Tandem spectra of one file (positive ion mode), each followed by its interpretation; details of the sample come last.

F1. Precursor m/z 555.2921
[95.0853, 6] [C7H11+] [98.9835, 10] [H4O4P+] [123.1157, 5] [C9H15+] [155.0097, 100] [C3H8O5P+] [156.0073, 7] [184.0741, 11] [239.2357, 14] [C16H31O+] [243.0276, 6] [C13H7O5+] [313.2730, 30] [C19H37O3+] [314.2751, 9] [316.9887, 5] [317.0629, 6] [C9H18O10P+] [361.2753, 6] [393.2387, 7] [C19H38O6P+] [401.2867, 6] [C22H41O6+] [431.1881, 7] [479.1854, 5] [498.1992, 5]
Result: Tentatively the lipid LPI 16:0 (C25H49O12P, [M+H-H2O]+). Retention 333 s.

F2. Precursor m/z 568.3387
[62.9597, 5] [104.1061, 35] [C5H14NO+] [105.1120, 5] [124.9985, 6] [C2H6O4P+] [126.0077, 6] [162.9516, 5] [166.0614, 6] [C5H13NO3P+] [184.0726, 100] [185.0769, 13] [207.1218, 6] [258.1108, 5] [337.2116, 5] [C16H34O5P+] [385.2328, 5] [C17H38O7P+] [387.2835, 7] [481.2643, 5] [547.9900, 5] [551.3464, 6] [568.3351, 27] [C30H51NO7P+ (precursor)]
Result: Tentatively the lipid LPC 22:6 (C30H50NO7P, [M+H]+). Retention 346 s.

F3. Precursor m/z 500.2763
[91.0522, 13] [91.0660, 11] [93.0686, 13] [C7H9+] [105.0710, 24] [107.0833, 14] [119.0875, 17] [121.1007, 15] [C9H13+] [129.0535, 22] [C6H9O3+] [131.0858, 12] [C10H11+] [132.0908, 11] [146.1032, 16] [161.0969, 13] [173.1326, 18] [C13H17+] [201.1653, 15] [202.1690, 19] [328.2663, 13] [359.2556, 100] [C23H35O3+] [360.2597, 20]
Result: Ion formula probably C25H43NO7P+. This scan alone may not settle the call. Retention 307 s.

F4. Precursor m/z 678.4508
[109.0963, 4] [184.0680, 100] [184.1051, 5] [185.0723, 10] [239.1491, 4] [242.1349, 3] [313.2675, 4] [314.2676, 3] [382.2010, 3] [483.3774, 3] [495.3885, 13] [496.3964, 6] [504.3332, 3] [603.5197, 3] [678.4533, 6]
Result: Ion formula probably C38H65NO7P+. This scan alone may not settle the call. Much of the strong signal is not assigned to this ion. Retention 492 s.

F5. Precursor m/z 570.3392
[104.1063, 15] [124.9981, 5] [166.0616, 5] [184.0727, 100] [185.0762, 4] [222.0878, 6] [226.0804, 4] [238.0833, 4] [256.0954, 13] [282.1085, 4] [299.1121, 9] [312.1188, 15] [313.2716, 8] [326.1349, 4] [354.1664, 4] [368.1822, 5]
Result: Small ions: 104.1063 C5H14NO+. Often a marker: 104.1063 (choline); isomers are possible. Ranked ion formulas (unconfirmed): C31H49NNaO7+ (93% of fragment height). Retention 329 s.

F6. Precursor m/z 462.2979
[91.0534, 3] [98.9841, 8] [H4O4P+] [107.0820, 4] [135.1168, 7] [C10H15+] [140.1428, 4] [C9H18N+] [155.0084, 11] [178.1572, 4] [180.1776, 4] [191.1815, 3] [290.2837, 100] [C20H36N+] [291.2856, 33] [292.2901, 6] [308.2939, 53] [C20H38NO+] [309.2981, 17] [388.2607, 16] [C20H39NO4P+] [444.2856, 12] [C23H43NO5P+] [445.2898, 5] [462.2971, 19] [C23H45NO6P+ (precursor)]
Result: Likely the lipid LPE O-18:3 (C23H44NO6P, [M+H]+). Retention 352 s.

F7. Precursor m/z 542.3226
[104.1066, 39] [C5H14NO+] [105.1098, 4] [146.9816, 29] [C2H5NaO4P+] [184.0733, 57] [185.0734, 3] [337.2737, 19] [C21H37O3+] [338.2779, 4] [439.2231, 5] [473.1990, 4] [483.2482, 100] [C23H41NaO7P+] [484.2518, 26] [485.2545, 7] [542.3224, 11] [C26H50NNaO7P+ (precursor)]
Result: Ion C26H50NNaO7P+, likely [M+Na]+ of C26H50NO7P; structure open. Likely class: Glycerophospholipids. Retention 341 s.

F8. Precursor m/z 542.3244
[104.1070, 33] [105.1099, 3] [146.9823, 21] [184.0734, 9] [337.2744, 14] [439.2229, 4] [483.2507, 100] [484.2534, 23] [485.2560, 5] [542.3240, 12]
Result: Composition C26H50NNaO7P+; not identified further. Retention 340 s.

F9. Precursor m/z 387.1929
[129.0690, 3] [175.0146, 100] [C6H8O4P+] [176.0184, 5] [181.0230, 3] [227.0473, 10] [C10H12O4P+] [231.0768, 11] [C10H16O4P+] [275.0668, 20] [C11H16O6P+] [331.1300, 63] [C15H24O6P+] [332.1328, 13] [333.1366, 4] [387.1932, 4] [C19H32O6P+ (precursor)]
Result: Ion formula probably C19H32O6P+. Retention 289 s.
Ranked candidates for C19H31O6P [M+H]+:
CC(C)(C)c1ccc(OP2(=O)OCC(CO)(CO)CO2)c(C(C)(C)C)c1 (in silico) (18%)
other (82%)

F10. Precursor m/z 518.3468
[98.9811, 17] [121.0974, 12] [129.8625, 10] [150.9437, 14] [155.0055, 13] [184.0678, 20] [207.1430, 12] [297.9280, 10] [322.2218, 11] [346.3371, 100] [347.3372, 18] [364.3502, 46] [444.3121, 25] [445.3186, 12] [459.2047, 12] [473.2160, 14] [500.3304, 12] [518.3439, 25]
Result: Unassigned. Retention 453 s.

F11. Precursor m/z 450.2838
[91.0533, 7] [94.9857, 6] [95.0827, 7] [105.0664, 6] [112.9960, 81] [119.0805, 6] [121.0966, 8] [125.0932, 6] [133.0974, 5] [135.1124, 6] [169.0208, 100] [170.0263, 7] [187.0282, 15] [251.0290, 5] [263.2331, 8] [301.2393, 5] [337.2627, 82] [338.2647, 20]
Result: Small ions: 119.0805 C4H11N2O2+, 91.0533 C7H7+. Retention 380 s.

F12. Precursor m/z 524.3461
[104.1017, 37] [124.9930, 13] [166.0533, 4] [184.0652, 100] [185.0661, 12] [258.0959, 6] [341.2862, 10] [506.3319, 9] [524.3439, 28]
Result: Ion formula probably C25H50NO10+. The call may need more than this one scan. Retention 407 s.

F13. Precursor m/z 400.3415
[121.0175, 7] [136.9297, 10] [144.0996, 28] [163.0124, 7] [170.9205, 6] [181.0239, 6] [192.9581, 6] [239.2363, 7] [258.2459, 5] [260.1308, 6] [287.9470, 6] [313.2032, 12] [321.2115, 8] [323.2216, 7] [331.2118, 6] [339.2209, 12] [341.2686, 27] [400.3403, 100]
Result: Composition C23H46NO4+; not identified further. Retention 400 s.

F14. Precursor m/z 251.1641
[95.0472, 8] [115.9675, 6] [115.9996, 5] [117.9603, 6] [118.9187, 4] [121.0656, 5] [122.0308, 6] [139.0386, 48] [C7H7O3+] [140.0412, 6] [164.1846, 4] [177.0901, 20] [C11H13O2+] [180.0117, 5] [195.1008, 100] [C11H15O3+] [196.1068, 26] [208.0504, 5] [220.0426, 8] [233.1543, 16] [251.1631, 24] [C15H23O3+ (precursor)]
Result: Ion C15H23O3+, likely [M+H]+ of C15H22O3; structure open. This scan alone may not settle the call. Retention 306 s.
Ranked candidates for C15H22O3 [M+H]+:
Octylparaben, CCCCCCCCOC(=O)c1ccc(O)cc1 (23%)
other (77%)

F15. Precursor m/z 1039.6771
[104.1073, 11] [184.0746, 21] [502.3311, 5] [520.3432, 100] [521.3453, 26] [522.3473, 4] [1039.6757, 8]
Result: Ion formula probably C52H101N2O14P2+. Much of the strong signal is not assigned to this ion. Retention 339 s.

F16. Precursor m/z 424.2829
[155.0087, 15] [C3H8O5P+] [252.2682, 100] [C17H34N+] [253.2708, 19] [254.2738, 3] [270.2790, 18] [C17H36NO+] [350.2452, 9] [C17H37NO4P+] [406.2746, 7] [424.2810, 7] [C20H43NO6P+ (precursor)]
Result: Ion C20H43NO6P+, likely [M+H]+ of C20H42NO6P; structure open. Retention 341 s.

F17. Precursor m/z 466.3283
[98.9823, 4] [104.1061, 70] [C5H14NO+] [105.1089, 7] [124.9988, 30] [C2H6O4P+] [166.0609, 11] [C5H13NO3P+] [184.0722, 100] [185.0755, 9] [291.0143, 4] [448.3230, 4] [466.3263, 47] [C23H49NO6P+ (precursor)]
Result: Tentatively the lipid LPC O-15:1 (C23H48NO6P, [M+H]+). Retention 317 s.

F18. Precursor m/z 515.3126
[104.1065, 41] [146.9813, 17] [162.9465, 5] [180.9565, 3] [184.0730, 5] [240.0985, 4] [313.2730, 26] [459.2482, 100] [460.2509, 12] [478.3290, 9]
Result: Mass differences fit C4H8 to 459.2482. Small ions: 104.1065 C5H14NO+. Often a marker: 104.1065 (choline); isomers are possible. Retention 354 s.

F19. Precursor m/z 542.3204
[79.8783, 5] [133.1000, 8] [C10H13+] [135.1153, 5] [C10H15+] [142.0258, 6] [146.9813, 100] [C2H5NaO4P+] [147.1163, 6] [C11H15+] [165.1283, 5] [184.0743, 10] [240.1004, 10] [C15H14NO2+] [263.2345, 5] [282.2832, 6] [337.2032, 5] [337.2728, 69] [C21H37O3+] [338.2748, 7] [360.2554, 5] [483.2457, 45] [C23H41NaO7P+] [484.2459, 20] [542.3157, 20] [C26H50NNaO7P+ (precursor)]
Result: Ion C26H50NNaO7P+, likely [M+Na]+ of C26H50NO7P; structure open. Likely class: Glycerophospholipids. Retention 331 s.

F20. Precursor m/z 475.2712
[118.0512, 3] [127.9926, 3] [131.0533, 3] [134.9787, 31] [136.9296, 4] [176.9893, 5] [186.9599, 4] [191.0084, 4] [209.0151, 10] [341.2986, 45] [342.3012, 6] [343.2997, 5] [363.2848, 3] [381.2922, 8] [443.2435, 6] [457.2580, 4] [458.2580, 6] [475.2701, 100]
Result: Mass differences fit CH4O to 443.2435. Retention 457 s.

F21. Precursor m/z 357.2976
[93.0682, 33] [95.0850, 32] [C7H11+] [107.0845, 26] [C8H11+] [109.1010, 53] [C8H13+] [111.0777, 18] [121.1004, 64] [C9H13+] [123.1155, 22] [C9H15+] [135.1154, 87] [C10H15+] [136.1165, 21] [139.1118, 37] [C9H15O+] [149.1307, 56] [163.1443, 26] [181.1567, 18] [C12H21O+] [247.2399, 97] [C18H31+] [248.2476, 35] [265.2507, 100] [C18H33O+] [339.2875, 55] [C21H39O3+] [340.2883, 22]
Result: Ion C21H41O4+, likely [M+H]+ of C21H40O4; structure open. Likely class: Glycerolipids. Retention 501 s.

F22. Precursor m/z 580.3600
[95.0834, 5] [104.1077, 18] [C5H14NO+] [105.1075, 4] [125.0000, 10] [C2H6O4P+] [135.1166, 5] [C10H15+] [155.0096, 5] [C3H8O5P+] [184.0734, 100] [185.0735, 6] [267.1632, 5] [285.1728, 6] [303.1852, 8] [303.3052, 5] [C22H39+] [304.1863, 5] [321.3091, 4] [395.3524, 28] [C25H47O3+] [396.3522, 8] [408.3475, 6] [C25H46NO3+] [578.4170, 19]
Result: Likely the lipid LPS 22:1 (C28H54NO9P, [M+H]+). Retention 475 s.

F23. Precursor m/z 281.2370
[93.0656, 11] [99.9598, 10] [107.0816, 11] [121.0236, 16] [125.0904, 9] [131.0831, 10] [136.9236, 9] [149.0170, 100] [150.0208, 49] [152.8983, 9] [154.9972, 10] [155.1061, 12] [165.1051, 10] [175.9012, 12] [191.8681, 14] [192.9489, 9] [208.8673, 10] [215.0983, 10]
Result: Unassigned. Retention 440 s.

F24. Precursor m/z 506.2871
[95.0853, 17] [C7H11+] [104.1057, 15] [C5H14NO+] [105.0660, 12] [107.0840, 14] [C8H11+] [109.0984, 17] [135.1209, 13] [176.9927, 25] [184.0727, 39] [195.0017, 43] [263.2390, 13] [306.2749, 17] [313.2722, 51] [C19H37O3+] [314.2711, 15] [333.2956, 11] [363.2906, 15] [365.2668, 100] [C22H37O4+] [366.2701, 17] [504.3389, 13]
Result: Ion formula probably C24H45NO8P+. Retention 360 s.

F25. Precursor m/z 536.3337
[104.1040, 31] [123.0443, 9] [C7H7O2+] [133.0818, 22] [144.9818, 9] [157.0507, 9] [169.0468, 9] [178.9466, 9] [184.0717, 100] [185.0768, 9] [210.1171, 10] [279.1628, 9] [313.2340, 9] [C18H33O4+] [331.2122, 10] [355.1028, 9] [364.0737, 11] [367.9870, 9] [429.4022, 10] [536.3373, 13] [C26H51NO8P+ (precursor)]
Result: Ion formula probably C26H51NO8P+. Likely class: Glycerophospholipids. Retention 281 s.

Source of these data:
Organism: Homo sapiens
Mass spectrometer: maXis
Preparation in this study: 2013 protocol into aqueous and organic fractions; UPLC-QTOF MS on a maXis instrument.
Method: organic extract, maXis
Material: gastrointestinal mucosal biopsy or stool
Project: Human dataset
Repository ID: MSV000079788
